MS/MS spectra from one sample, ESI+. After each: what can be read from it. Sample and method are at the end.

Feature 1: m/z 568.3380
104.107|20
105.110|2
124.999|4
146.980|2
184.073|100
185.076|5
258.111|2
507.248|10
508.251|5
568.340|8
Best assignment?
Probably LPC 22:6, C30H50NO7P, as [M+H]+. (p = 0.83). RT = 379 s.
Assigned peaks: 568.340 precursor; 184.073 C5H15NO4P+; 124.999 C2H6O4P+; 104.107 C5H14NO+

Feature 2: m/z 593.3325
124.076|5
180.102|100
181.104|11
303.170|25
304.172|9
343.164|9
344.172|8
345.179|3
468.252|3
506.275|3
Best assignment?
Tentatively Urobilinogen, CCC1=C(C)C(Cc2[nH]c(Cc3[nH]c(CC4NC(=O)C(C)=C4CC)c(C)c3CCC(=O)O)c(CCC(=O)O)c2C)NC1=O (C33H44N4O6, [M+H]+). Likely class: Tetrapyrroles and derivatives. (p = 0.64). RT = 320 s.
Assigned peaks: 343.164 C19H23N2O4+; 303.170 C17H23N2O3+; 180.102 C10H14NO2+; 124.076 C7H10NO+
Possible structures for C33H44N4O6 [M+H]+ (probability): 0.64 Urobilinogen, CCC1=C(C)C(Cc2[nH]c(Cc3[nH]c(CC4NC(=O)C(C)=C4CC)c(C)c3CCC(=O)O)c(CCC(=O)O)c2C)NC1=O; 0.06 CCC1=C(C)C(Cc2[nH]c(Cc3[nH]c(CC4NC(=O)C(CC)=C4C)c(C)c3CCC(=O)O)c(CCC(=O)O)c2C)NC1=O; 0.30 other

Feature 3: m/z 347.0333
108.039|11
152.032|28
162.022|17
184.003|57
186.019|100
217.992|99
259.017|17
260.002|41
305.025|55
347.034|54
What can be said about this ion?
Tentatively N,N'-Diacetyl-L-cystine, CC(=O)NC(CSSCC(NC(C)=O)C(=O)O)C(=O)O (C10H16N2O6S2, [M+Na]+). Likely class: Carboxylic acids and derivatives. (p = 0.68). RT = 37 s.
Assigned peaks: 347.034 precursor; 259.017 C7H12N2NaO3S2+; 162.022 C5H8NO3S+
Possible structures for C10H16N2O6S2 [M+Na]+ (probability): 0.68 N,N'-Diacetyl-L-cystine, CC(=O)NC(CSSCC(NC(C)=O)C(=O)O)C(=O)O; 0.32 other

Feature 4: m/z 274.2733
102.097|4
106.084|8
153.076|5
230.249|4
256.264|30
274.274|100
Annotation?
Ion C16H36NO2+, likely [M+H]+ of C16H35NO2; structure open. (p = 0.78). RT = 314 s.
Assigned peaks: 274.274 precursor; 256.264 C16H34NO+

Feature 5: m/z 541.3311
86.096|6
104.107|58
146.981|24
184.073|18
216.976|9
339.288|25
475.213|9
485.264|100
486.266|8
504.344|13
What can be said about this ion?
Fragments with one fitting formula: 104.107 C5H14NO+, 86.096 C5H12N+. Possible markers: 104.107 (choline). RT = 405 s

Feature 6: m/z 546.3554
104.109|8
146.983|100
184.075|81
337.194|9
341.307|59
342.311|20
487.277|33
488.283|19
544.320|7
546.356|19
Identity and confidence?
Probably LPC 18:0, C26H54NO7P, as [M+Na]+. (p = 0.78). RT = 427 s.
Assigned peaks: 546.356 precursor; 487.277 C23H45NaO7P+; 341.307 C24H39N+•; 184.075 C12H10NO+; 146.983 C4H4O4P+

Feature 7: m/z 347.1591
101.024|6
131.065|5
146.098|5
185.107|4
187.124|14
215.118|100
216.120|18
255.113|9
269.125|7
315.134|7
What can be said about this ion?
Ion C18H23N2O5+, likely [M+H]+ of C18H22N2O5; structure open. (p = 0.88). RT = 238 s.
Assigned peaks: 315.134 C17H19N2O4+; 255.113 C15H15N2O2+; 215.118 C13H15N2O+; 185.107 C12H13N2+

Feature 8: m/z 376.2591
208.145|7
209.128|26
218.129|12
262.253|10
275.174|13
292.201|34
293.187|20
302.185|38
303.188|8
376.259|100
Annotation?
Tentatively CC(C)(C)C(=O)Nc1cc(NC(=O)C(C)(C)C)cc(NC(=O)C(C)(C)C)c1 (C21H33N3O3, [M+H]+). (p = 0.70). RT = 328 s.
Assigned peaks: 376.259 precursor; 302.185 C17H24N3O2+; 292.201 C16H26N3O2+; 275.174 C16H23N2O2+; 262.253 C18H32N+; 218.129 C12H16N3O+; 209.128 C11H17N2O2+; 208.145 C13H20O2+•
Possible structures for C21H33N3O3 [M+H]+ (probability): 0.70 CC(C)(C)C(=O)Nc1cc(NC(=O)C(C)(C)C)cc(NC(=O)C(C)(C)C)c1; 0.30 other

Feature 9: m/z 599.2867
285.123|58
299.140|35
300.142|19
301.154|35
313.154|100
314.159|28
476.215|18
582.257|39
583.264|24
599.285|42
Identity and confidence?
Tentatively C=CC1=C(C)C(=Cc2[nH]c(Cc3[nH]c(C=C4NC(=O)C(C)=C4C=C)c(C)c3CCC(=O)O)c(CCC(=O)OC)c2C)NC1=O or a related isomer (C34H38N4O6, [M+H]+). Likely class: Tetrapyrroles and derivatives. (p = 0.51). RT = 304 s.
Assigned peaks: 599.285 precursor; 583.264 C34H37N3O6+•; 582.257 C34H36N3O6+; 476.215 C27H30N3O5+; 313.154 C18H21N2O3+; 301.154 C17H21N2O3+; 299.140 C17H19N2O3+; 285.123 C16H17N2O3+
Possible structures for C34H38N4O6 [M+H]+ (probability): 0.10 C=CC1=C(C)C(=Cc2[nH]c(Cc3[nH]c(C=C4NC(=O)C(C)=C4C=C)c(C)c3CCC(=O)O)c(CCC(=O)OC)c2C)NC1=O; 0.04 C=CC1=C(C)C(=O)NC1=Cc1[nH]c(Cc2[nH]c(C=C3NC(=O)C(C)=C3C=C)c(C)c2CCC(=O)OC)c(CCC(=O)O)c1C; 0.86 other

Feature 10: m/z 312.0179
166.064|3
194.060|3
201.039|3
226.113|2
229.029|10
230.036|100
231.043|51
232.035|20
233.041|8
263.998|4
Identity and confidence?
Likely 5-Hydroxy Diclofenac, O=C(O)Cc1cc(O)ccc1Nc1c(Cl)cccc1Cl or a close isomer (C14H11Cl2NO3, [M+H]+). Likely class: Benzene and substituted derivatives. (p = 0.89). RT = 295 s.
Assigned peaks: 263.998 C13H8Cl2NO+; 231.043 C13H10ClNO+•; 230.036 C13H9ClNO+; 229.029 C13H8ClNO+•
Possible structures for C14H11Cl2NO3 [M+H]+ (probability): 0.30 4`-Hydroxy Diclofenac, O=C(O)Cc1ccccc1Nc1c(Cl)cc(O)cc1Cl; 0.11 5-Hydroxy Diclofenac, O=C(O)Cc1cc(O)ccc1Nc1c(Cl)cccc1Cl; 0.07 3'-hydroxydiclofenac, O=C(O)Cc1ccccc1Nc1c(Cl)ccc(O)c1Cl; 0.52 other

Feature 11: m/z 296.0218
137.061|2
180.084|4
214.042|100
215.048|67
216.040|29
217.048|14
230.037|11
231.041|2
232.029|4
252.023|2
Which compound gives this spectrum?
[M+H]+ of C14H11Cl2NO2, probably Diclofenac, O=C(O)Cc1ccccc1Nc1c(Cl)cccc1Cl. Likely class: Benzene and substituted derivatives. (p = 0.89). RT = 345 s.
Assigned peaks: 230.037 C13H9ClNO+; 215.048 C13H10ClN+•; 214.042 C13H9ClN+
Possible structures for C14H11Cl2NO2 [M+H]+ (probability): 0.89 Diclofenac, O=C(O)Cc1ccccc1Nc1c(Cl)cccc1Cl; 0.05 2-[3-amino-2-(2,6-dichlorophenyl)phenyl]acetic acid, Nc1cccc(CC(=O)O)c1-c1c(Cl)cccc1Cl; 0.06 other

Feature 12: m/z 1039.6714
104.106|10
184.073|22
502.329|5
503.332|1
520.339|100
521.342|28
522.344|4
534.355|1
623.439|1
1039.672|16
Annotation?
Tentative composition C52H101N2O14P2+. Some main peaks are unassigned, so the spectrum may be mixed. RT = 380 s

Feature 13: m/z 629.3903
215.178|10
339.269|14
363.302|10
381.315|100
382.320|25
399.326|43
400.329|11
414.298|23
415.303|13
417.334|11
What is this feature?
Ion C33H57O11+, likely [M+H]+ of C33H56O11; structure open. RT = 296 s

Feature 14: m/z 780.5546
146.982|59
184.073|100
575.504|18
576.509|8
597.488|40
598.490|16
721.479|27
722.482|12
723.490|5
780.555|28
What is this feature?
Tentative composition C42H80NNaO8P+. Likely class: Glycerophospholipids. (p = 0.62). RT = 453 s.
Assigned peaks: 780.555 precursor; 723.490 C39H73NaO8P+; 721.479 C39H71NaO8P+; 146.982 C2H5NaO4P+

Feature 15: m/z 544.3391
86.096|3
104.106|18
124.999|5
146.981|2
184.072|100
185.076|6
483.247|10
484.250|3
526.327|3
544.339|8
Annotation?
Probably LPC 20:4, C28H50NO7P, as [M+H]+. (p = 0.88). RT = 382 s.
Assigned peaks: 544.339 precursor; 184.072 C5H15NO4P+; 124.999 C2H6O4P+; 104.106 C5H14NO+

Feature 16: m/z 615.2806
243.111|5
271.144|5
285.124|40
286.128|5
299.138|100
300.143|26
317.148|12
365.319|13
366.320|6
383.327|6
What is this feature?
Tentative composition C34H39N4O7+. (p = 0.62). RT = 329 s.
Assigned peaks: 317.148 C17H21N2O4+; 299.138 C17H19N2O3+; 285.124 C16H17N2O3+; 271.144 C16H19N2O2+; 243.111 C14H15N2O2+

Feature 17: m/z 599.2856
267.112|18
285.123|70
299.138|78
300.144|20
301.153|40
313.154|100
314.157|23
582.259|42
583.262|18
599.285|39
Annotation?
Tentatively C=CC1=C(C)C(=Cc2[nH]c(Cc3[nH]c(C=C4NC(=O)C(C)=C4C=C)c(C)c3CCC(=O)O)c(CCC(=O)OC)c2C)NC1=O or a related isomer (C34H38N4O6, [M+H]+). Likely class: Tetrapyrroles and derivatives. (p = 0.51). RT = 306 s.
Assigned peaks: 599.285 precursor; 582.259 C34H36N3O6+; 313.154 C18H21N2O3+; 301.153 C17H21N2O3+; 299.138 C17H19N2O3+; 285.123 C16H17N2O3+; 267.112 C16H15N2O2+
Possible structures for C34H38N4O6 [M+H]+ (probability): 0.10 C=CC1=C(C)C(=Cc2[nH]c(Cc3[nH]c(C=C4NC(=O)C(C)=C4C=C)c(C)c3CCC(=O)O)c(CCC(=O)OC)c2C)NC1=O; 0.04 C=CC1=C(C)C(=O)NC1=Cc1[nH]c(Cc2[nH]c(C=C3NC(=O)C(C)=C3C=C)c(C)c2CCC(=O)OC)c(CCC(=O)O)c1C; 0.86 other

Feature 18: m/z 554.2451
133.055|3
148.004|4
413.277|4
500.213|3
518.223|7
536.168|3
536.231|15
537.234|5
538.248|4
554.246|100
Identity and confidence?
Losses from the precursor: H2O to 536.231, 2 H2O to 518.223, 3 H2O to 500.213. RT = 269 s

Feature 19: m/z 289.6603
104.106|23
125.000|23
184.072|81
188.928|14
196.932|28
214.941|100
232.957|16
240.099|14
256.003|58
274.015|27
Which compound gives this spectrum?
No annotation. RT = 404 s

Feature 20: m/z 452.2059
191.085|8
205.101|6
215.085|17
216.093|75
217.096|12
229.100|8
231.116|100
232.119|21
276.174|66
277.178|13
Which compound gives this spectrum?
Tentatively C[N+](C)(CCC=C1c2ccccc2C=Cc2ccccc21)C1OC(C(=O)[O-])C(O)C(O)C1O (C26H29NO6, [M+H]+). (p = 0.61). RT = 244 s.
Assigned peaks: 276.174 C20H22N+; 231.116 C18H15+; 229.100 C18H13+; 216.093 C17H12+•; 215.085 C17H11+; 205.101 C16H13+; 191.085 C15H11+
Possible structures for C26H29NO6 [M+H]+ (probability): 0.61 C[N+](C)(CCC=C1c2ccccc2C=Cc2ccccc21)C1OC(C(=O)[O-])C(O)C(O)C1O; 0.39 other

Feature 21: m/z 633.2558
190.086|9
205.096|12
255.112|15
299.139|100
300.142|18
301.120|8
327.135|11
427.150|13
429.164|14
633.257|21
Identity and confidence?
Tentative composition C33H37N4O9+. (p = 0.66). RT = 316 s.
Assigned peaks: 633.257 precursor; 429.164 C22H25N2O7+; 299.139 C17H19N2O3+; 255.112 C15H15N2O2+; 205.096 C11H13N2O2+; 190.086 C11H12NO2+

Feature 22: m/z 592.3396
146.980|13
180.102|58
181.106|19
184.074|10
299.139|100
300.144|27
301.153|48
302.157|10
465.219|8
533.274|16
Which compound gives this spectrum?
Probably LPC 22:5, C30H52NO7P, as [M+Na]+. This scan alone may not settle the call. (p = 0.71). RT = 392 s.
Assigned peaks: 301.153 C13H27NaO4P+; 180.102 C10H14NO2+; 146.980 C2H5NaO4P+

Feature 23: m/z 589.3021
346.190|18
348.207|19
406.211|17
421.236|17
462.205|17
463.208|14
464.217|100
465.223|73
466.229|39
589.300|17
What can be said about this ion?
Ion C33H41N4O6+, likely [M+H]+ of C33H40N4O6; structure open. Likely class: Tetrapyrroles and derivatives. (p = 0.86). RT = 277 s.
Assigned peaks: 589.300 precursor; 466.229 C26H32N3O5+; 465.223 C28H33O6+; 464.217 C26H30N3O5+; 463.208 C28H31O6+; 462.205 C31H28NO3+; 406.211 C24H28N3O3+; 348.207 C22H26N3O+; 346.190 C22H24N3O+
Possible structures for C33H40N4O6 [M+H]+ (probability): 0.13 CC=C1C(=CC2=NC(=Cc3[nH]c(CC4NC(=O)C(CC)=C4C)c(C)c3CCC(=O)O)C(CCC(=O)O)=C2C)NC(=O)C1C (in silico); 0.87 other

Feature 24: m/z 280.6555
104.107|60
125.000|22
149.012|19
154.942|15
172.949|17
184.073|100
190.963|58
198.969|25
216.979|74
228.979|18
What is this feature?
Unknown. RT = 405 s

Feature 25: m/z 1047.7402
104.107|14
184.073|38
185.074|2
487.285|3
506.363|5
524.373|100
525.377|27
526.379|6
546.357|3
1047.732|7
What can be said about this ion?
The ion is C52H109N2O14P2+. Some main peaks are unassigned, so the spectrum may be mixed. RT = 436 s

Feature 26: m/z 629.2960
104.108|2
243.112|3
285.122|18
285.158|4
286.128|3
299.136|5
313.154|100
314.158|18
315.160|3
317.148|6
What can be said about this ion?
Tentative composition C35H41N4O7+. Likely class: Tetrapyrroles and derivatives. (p = 0.69). RT = 368 s.
Assigned peaks: 317.148 C17H21N2O4+; 313.154 C18H21N2O3+; 299.136 C17H19N2O3+; 285.158 C17H21N2O2+; 285.122 C16H17N2O3+

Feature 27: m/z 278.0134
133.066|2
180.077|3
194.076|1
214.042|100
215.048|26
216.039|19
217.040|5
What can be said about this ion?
The ion is C14H10Cl2NO+. (p = 0.93). RT = 342 s.
Assigned peaks: 215.048 C13H10ClN+•; 214.042 C13H9ClN+
Possible structures (probability): 0.30 Diclofenac, O=C(O)Cc1ccccc1Nc1c(Cl)cccc1Cl as [M+H-H2O]+; 0.05 1-(2,6-Dichlorophenyl)-2-indolinone, O=C1Cc2ccccc2N1c1c(Cl)cccc1Cl as [M+H]+; 0.03 O=C(Cl)C1c2ccccc2N(Cl)c2ccccc21 as [M+H]+ (in silico); 0.62 other

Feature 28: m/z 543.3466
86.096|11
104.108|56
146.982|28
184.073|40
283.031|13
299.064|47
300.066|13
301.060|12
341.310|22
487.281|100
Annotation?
Losses from the precursor: C4H8 to 487.281. Fragments with one fitting formula: 86.096 C5H12N+. RT = 437 s

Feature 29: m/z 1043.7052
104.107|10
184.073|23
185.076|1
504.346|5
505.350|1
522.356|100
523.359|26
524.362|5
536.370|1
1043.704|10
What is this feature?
The ion is C52H105N2O14P2+. Some main peaks are unassigned, so the spectrum may be mixed. RT = 404 s

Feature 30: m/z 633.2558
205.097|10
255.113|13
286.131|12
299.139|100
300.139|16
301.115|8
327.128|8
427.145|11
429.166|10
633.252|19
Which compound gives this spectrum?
Tentative composition C33H37N4O9+. (p = 0.54). RT = 306 s.
Assigned peaks: 633.252 precursor; 427.145 C17H23N4O9+; 327.128 C13H19N4O6+; 299.139 C17H19N2O3+; 286.131 C19H16N3+; 255.113 C15H15N2O2+; 205.097 C11H13N2O2+

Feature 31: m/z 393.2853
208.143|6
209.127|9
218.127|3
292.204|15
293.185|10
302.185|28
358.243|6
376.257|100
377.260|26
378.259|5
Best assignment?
Tentatively CC(C)(C)C(=O)Nc1cc(NC(=O)C(C)(C)C)cc(NC(=O)C(C)(C)C)c1 (C21H33N3O3, [M+NH4]+). Likely class: Benzene and substituted derivatives. (p = 0.66). RT = 330 s.
Assigned peaks: 376.257 C21H34N3O3+; 302.185 C19H26O3+•; 293.185 C16H25N2O3+; 292.204 C18H28O3+•; 209.127 C11H17N2O2+; 208.143 C11H18N3O+
Possible structures for C21H33N3O3 [M+NH4]+ (probability): 0.66 CC(C)(C)C(=O)Nc1cc(NC(=O)C(C)(C)C)cc(NC(=O)C(C)(C)C)c1; 0.05 N-[3,5-bis(2-methylbutanoylamino)phenyl]-2-methylbutanamide, CCC(C)C(=O)Nc1cc(NC(=O)C(C)CC)cc(NC(=O)C(C)CC)c1; 0.29 other

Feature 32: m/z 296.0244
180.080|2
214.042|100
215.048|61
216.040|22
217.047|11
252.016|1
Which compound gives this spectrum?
[M+H]+ of C14H11Cl2NO2, probably Diclofenac, O=C(O)Cc1ccccc1Nc1c(Cl)cccc1Cl. (p = 0.89). RT = 341 s.
Assigned peaks: 215.048 C13H10ClN+•; 214.042 C13H9ClN+
Possible structures for C14H11Cl2NO2 [M+H]+ (probability): 0.89 Diclofenac, O=C(O)Cc1ccccc1Nc1c(Cl)cccc1Cl; 0.05 2-[3-amino-2-(2,6-dichlorophenyl)phenyl]acetic acid, Nc1cccc(CC(=O)O)c1-c1c(Cl)cccc1Cl; 0.06 other

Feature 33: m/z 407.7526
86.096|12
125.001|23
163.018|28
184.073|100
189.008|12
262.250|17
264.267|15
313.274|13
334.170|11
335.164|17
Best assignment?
Fragments with one fitting formula: 86.096 C5H12N+. RT = 445 s

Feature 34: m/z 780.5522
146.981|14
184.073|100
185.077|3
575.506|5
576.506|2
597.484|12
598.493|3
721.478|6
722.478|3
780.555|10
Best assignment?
Tentative composition C42H80NNaO8P+. Likely class: Glycerophospholipids. (p = 0.62). RT = 443 s.
Assigned peaks: 780.555 precursor; 721.478 C39H71NaO8P+; 146.981 C2H5NaO4P+

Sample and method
Source: Homo sapiens
Acquired on: maXis
Study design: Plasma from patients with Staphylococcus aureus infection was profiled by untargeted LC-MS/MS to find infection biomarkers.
Material: plasma
Project: S aureus infection biomarkers
Tags: GNPS, Metabolomics, plasma, human
